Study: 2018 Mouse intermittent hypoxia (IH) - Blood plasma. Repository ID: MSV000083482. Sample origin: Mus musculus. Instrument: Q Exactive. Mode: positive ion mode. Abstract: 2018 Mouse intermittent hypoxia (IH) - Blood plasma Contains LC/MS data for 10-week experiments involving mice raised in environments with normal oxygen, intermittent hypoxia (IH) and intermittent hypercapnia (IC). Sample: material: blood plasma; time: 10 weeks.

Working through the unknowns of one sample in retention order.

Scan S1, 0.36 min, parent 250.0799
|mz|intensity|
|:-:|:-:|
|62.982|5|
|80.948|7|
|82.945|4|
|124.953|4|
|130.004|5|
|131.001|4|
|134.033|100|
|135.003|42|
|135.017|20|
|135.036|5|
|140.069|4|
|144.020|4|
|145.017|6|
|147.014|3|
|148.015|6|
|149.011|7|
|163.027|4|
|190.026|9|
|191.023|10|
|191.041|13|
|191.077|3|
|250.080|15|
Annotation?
Tentatively Deoxycytidine, N=c1ccn(C2CC(O)C(CO)O2)c(O)n1 or a related isomer (C9H13N3O4, [M+Na]+). Confidence 0.52.
Chance of each structure for C9H13N3O4 [M+Na]+: 45% Deoxycytidine, N=c1ccn(C2CC(O)C(CO)O2)c(O)n1; 55% other
Peaks: 250.080 = C9H13N3NaO4+ precursor; 135.017 = C4H4N2NaO2+ (C5H9NO2 lost); 135.003 = C3H2N3NaO2+•; 134.033 = C4H5N3NaO+ (C5H8O3 lost)

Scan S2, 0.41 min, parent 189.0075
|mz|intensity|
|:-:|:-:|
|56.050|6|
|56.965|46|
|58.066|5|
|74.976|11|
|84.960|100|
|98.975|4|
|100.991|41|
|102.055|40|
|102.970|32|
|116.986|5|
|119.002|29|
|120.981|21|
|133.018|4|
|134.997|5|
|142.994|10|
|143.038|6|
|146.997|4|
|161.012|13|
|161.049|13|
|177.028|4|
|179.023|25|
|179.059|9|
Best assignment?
Reads as calcium adduct ion (CaC5H9O5+). Confidence 0.97.

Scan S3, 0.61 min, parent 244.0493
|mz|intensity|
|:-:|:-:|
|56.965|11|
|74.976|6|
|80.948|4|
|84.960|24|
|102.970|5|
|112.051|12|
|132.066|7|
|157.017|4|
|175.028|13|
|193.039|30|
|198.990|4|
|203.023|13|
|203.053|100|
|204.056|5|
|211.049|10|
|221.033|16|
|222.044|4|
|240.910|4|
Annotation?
Small ions: 132.066 C5H10NO3+, 112.051 C4H6N3O+.

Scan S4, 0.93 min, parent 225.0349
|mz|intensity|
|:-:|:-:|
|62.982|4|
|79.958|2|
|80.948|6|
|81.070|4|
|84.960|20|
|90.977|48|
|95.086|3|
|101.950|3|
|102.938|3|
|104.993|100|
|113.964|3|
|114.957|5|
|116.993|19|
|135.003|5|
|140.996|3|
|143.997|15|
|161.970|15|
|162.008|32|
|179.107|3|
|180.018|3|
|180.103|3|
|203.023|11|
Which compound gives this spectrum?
Formula candidates: C7H14O4PS+ 0.11.

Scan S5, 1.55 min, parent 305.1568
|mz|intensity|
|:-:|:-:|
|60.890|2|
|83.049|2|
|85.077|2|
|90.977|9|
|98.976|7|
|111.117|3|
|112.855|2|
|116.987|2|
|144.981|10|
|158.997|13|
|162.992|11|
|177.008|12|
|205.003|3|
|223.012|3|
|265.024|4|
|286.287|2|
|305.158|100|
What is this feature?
Small ions: 111.117 C8H15+, 85.077 C4H9N2+, 83.049 C5H7O+.

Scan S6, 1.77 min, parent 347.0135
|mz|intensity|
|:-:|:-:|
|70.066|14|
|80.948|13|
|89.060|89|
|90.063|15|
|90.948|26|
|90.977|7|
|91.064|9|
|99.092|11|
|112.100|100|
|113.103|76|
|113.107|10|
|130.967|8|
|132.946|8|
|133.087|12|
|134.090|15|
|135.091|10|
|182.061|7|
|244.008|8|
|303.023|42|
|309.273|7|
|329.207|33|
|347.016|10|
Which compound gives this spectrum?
Losses from the precursor: CO2 to 303.023. Small ions: 133.087 C6H13O3+, 113.107 C6H13N2+, 99.092 C5H11N2+, 89.060 C4H9O2+, 70.066 C4H8N+. Often a marker: 89.060 (polyethylene glycol unit); isomers are possible.

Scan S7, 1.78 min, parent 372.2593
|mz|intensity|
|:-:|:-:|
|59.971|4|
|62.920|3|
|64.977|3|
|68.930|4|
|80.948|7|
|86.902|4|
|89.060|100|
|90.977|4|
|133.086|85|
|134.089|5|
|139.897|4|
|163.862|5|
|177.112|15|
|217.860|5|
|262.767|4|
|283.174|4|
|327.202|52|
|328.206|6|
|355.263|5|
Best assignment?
Ion formula probably C16H38NO8+. Likely class: Organooxygen compounds. A better scan would help confirm this. Confidence 0.70.
Chance of each structure for C16H34O8 [M+NH4]+: 30% CCOCCOCCOCCOCCOCCOCCOCCO; 70% other
Peaks: 327.202 = C14H31O8+ (C2H7N lost); 177.112 = C8H17O4+ (C8H21NO4 lost); 133.086 = C6H13O3+; 89.060 = C4H9O2+

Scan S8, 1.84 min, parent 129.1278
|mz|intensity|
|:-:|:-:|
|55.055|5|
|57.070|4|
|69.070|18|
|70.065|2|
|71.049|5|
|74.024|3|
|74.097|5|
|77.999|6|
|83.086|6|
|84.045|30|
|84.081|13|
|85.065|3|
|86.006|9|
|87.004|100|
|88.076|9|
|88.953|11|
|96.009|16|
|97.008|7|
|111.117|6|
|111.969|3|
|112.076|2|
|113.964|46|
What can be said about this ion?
Small ions: 111.117 C8H15+, 84.081 C5H10N+, 83.086 C6H11+, 74.097 C4H12N+, 69.070 C5H9+, 55.055 C4H7+.
